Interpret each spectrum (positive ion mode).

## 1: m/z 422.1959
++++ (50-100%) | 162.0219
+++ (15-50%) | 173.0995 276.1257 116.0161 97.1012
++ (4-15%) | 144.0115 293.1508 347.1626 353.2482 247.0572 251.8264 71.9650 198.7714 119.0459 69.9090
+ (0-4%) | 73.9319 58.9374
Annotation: Likely formula C17H31N3O7S ([M+H]+, ion C17H32N3O7S+). Class: Carboxylic acids and derivatives. (p = 0.87). Observed at 2.8 min.
Assigned peaks: 97.1012 C7H13+; 116.0161 C4H6NOS+; 119.0459 C3H7N2O3+; 144.0115 C5H6NO2S+; 162.0219 C5H8NO3S+; 173.0995 C9H17OS+; 276.1257 C12H22NO4S+; 347.1626 C15H27N2O5S+
Possible structures for C17H31N3O7S [M+H]+ (probability): CCCCC(CCO)SCC(NC(=O)CCC(N)C(=O)O)C(=O)NCC(=O)O (in silico): 0.10; CCCC(C)(CCO)SCC(NC(=O)CCC(N)C(=O)O)C(=O)NCC(=O)O: 0.08; CCCCCC(CO)SCC(NC(=O)CCC(N)C(=O)O)C(=O)NCC(=O)O (in silico): 0.06; CCCCCC(O)CSCC(NC(=O)CCC(N)C(=O)O)C(=O)NCC(=O)O (in silico): 0.05; something else: 0.71

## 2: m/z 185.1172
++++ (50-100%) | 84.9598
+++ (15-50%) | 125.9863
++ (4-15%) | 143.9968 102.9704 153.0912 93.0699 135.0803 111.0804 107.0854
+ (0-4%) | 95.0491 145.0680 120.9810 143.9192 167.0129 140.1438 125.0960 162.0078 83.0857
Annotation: Tentative composition C10H17O3+. A better scan would help confirm this. Much of the strong signal is not assigned to this ion. Observed at 2.7 min.

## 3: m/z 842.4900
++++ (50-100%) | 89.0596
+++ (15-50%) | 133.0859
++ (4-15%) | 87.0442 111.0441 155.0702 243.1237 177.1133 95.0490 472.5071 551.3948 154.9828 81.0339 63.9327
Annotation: Low-mass fragments fit 155.0702 C8H11O3+, 133.0859 C6H13O3+, 111.0441 C6H7O2+, 95.0490 C6H7O+, 89.0596 C4H9O2+, 87.0442 C4H7O2+, 81.0339 C5H5O+. Possible markers: 133.0859 (polyethylene glycol unit), 89.0596 (polyethylene glycol unit). Observed at 3.1 min.

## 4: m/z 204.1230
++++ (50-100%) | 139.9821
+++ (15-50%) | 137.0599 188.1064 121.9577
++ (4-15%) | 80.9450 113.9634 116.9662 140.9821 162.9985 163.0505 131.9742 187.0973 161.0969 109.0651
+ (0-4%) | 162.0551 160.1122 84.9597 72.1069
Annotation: Ion formula C9H18NO4+; adduct and structure open. A better scan would help confirm this. Much of the strong signal is not assigned to this ion. Observed at 2.8 min.

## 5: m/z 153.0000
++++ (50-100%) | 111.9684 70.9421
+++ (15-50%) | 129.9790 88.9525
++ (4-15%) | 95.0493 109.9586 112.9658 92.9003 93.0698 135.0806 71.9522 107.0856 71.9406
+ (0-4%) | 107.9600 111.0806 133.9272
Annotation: Reads as inorganic or metal-containing ion. (p = 0.80). Observed at 1.5 min.

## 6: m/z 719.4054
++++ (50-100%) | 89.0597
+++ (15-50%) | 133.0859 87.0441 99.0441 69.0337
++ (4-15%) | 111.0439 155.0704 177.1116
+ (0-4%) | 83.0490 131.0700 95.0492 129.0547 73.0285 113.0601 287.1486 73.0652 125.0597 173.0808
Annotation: Tentative composition C32H63O17+. Another ion of the same compound would help confirm this. (p = 0.86). Observed at 3.2 min.
Assigned peaks: 69.0337 C4H5O+; 87.0441 C4H7O2+; 89.0597 C4H9O2+; 99.0441 C5H7O2+; 111.0439 C6H7O2+; 133.0859 C6H13O3+; 155.0704 C8H11O3+; 177.1116 C8H17O4+

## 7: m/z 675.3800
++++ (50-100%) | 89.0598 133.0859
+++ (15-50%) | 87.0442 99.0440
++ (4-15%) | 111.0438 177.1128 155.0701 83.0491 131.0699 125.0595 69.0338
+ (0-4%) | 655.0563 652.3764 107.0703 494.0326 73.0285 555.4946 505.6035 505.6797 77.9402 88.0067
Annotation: Likely formula C30H58O16 ([M+H]+, ion C30H59O16+). (p = 0.71). Observed at 3.1 min.
Assigned peaks: 69.0338 C4H5O+; 83.0491 C5H7O+; 87.0442 C4H7O2+; 89.0598 C4H9O2+; 99.0440 C5H7O2+; 111.0438 C6H7O2+; 125.0595 C7H9O2+; 131.0699 C6H11O3+; 133.0859 C6H13O3+; 155.0701 C8H11O3+; 177.1128 C8H17O4+
Possible structures for C30H58O16 [M+H]+ (probability): OCCOCCOCCOCCOCCOCCOC1COC2C(OCCOCCOCCOCCOCCOCCO)COC12 (in silico): 0.07; OCCOCCOCCOCCOCCOCCOCCOC1COC2C(OCCOCCOCCOCCOCCO)COC12 (in silico): 0.04; something else: 0.89

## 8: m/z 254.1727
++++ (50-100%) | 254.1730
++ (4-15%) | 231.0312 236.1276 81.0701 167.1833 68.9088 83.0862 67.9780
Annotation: Ion formula C12H25NNaO3+; adduct and structure open. Another ion of the same compound would help confirm this. Observed at 2.8 min.

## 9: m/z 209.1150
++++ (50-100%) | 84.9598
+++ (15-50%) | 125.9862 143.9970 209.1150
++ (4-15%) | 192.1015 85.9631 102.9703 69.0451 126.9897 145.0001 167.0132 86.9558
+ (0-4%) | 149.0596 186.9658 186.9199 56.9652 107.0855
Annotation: Tentative composition C10H18NaO3+. This spectrum alone may not be enough to confirm it. Much of the strong signal is not assigned to this ion. Observed at 2.9 min.

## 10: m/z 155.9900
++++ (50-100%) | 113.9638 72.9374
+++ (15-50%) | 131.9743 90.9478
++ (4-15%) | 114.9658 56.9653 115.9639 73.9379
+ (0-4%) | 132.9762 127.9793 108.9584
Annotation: Reads as inorganic or metal-containing ion. (p = 0.80). Observed at 2.4 min.

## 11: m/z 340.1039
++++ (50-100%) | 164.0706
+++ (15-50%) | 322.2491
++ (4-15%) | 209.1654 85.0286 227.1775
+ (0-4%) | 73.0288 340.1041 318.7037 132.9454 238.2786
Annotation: Low-mass fragments fit 85.0286 C4H5O2+. Observed at 2.4 min.

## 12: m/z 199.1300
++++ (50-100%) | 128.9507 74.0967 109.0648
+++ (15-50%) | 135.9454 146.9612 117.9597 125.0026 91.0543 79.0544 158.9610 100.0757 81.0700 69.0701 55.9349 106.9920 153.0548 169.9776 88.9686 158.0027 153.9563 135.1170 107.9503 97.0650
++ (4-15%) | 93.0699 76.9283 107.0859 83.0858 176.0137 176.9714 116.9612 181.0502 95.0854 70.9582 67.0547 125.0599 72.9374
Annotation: Low-mass fragments fit 125.0599 C7H9O2+. Observed at 4.1 min.

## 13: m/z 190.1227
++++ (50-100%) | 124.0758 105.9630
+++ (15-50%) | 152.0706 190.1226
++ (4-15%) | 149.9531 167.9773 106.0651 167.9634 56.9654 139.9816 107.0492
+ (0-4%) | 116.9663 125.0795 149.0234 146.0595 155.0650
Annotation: Tentative composition C12H16NO+. This spectrum alone may not be enough to confirm it. Observed at 4.1 min.

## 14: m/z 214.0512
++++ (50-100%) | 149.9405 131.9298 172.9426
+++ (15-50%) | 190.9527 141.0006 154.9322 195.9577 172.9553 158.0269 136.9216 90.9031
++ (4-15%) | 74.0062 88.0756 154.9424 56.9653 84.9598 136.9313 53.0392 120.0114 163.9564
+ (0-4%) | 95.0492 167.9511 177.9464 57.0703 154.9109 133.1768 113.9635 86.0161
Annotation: Reads as metal adduct ion. (p = 0.78). Observed at 1.5 min.

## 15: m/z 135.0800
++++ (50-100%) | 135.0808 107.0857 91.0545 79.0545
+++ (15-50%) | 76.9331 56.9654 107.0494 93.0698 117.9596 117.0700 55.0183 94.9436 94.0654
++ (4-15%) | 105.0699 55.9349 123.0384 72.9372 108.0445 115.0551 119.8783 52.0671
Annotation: Ion formula C9H11O+; adduct and structure open. A better scan would help confirm this. (p = 0.95). Observed at 2.2 min.
Assigned peaks: 55.0183 C3H3O+; 79.0545 C6H7+; 91.0545 C7H7+; 93.0698 C7H9+; 105.0699 C8H9+; 107.0494 C7H7O+; 107.0857 C8H11+; 117.0700 C9H9+; 135.0808 precursor
Possible structures for C9H10O [M+H]+ (probability): 2-Phenylpropanal, CC(C=O)c1ccccc1: 0.18; Cinnamic alcohol, OCC=Cc1ccccc1: 0.06; nona-3,7-dien-5-yn-2-one, CC=CC#CC=CC(C)=O: 0.05; something else: 0.71

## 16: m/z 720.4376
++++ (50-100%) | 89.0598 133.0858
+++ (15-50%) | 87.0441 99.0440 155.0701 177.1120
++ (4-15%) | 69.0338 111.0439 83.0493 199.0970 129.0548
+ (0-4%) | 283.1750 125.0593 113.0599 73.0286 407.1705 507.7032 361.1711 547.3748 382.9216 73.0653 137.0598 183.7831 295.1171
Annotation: Tentative composition C32H66NO16+. This spectrum alone may not be enough to confirm it. (p = 0.58). Observed at 3.1 min.
Assigned peaks: 69.0338 C4H5O+; 83.0493 C5H7O+; 87.0441 C4H7O2+; 89.0598 C4H9O2+; 99.0440 C5H7O2+; 111.0439 C6H7O2+; 129.0548 C6H9O3+; 133.0858 C6H13O3+; 155.0701 C8H11O3+; 177.1120 C8H17O4+; 199.0970 C10H15O4+

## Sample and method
Species: Mus musculus
MS platform: Q Exactive
Preparation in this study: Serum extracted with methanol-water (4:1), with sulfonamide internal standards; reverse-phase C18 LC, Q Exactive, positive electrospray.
Material: serum
Treatment: control (no sleep deprivation)
Strain: C57BL/6N
Health: healthy
Method: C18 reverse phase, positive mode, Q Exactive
Extract: methanol-water (4:1)
Project: ONR Primary - plasma
Repository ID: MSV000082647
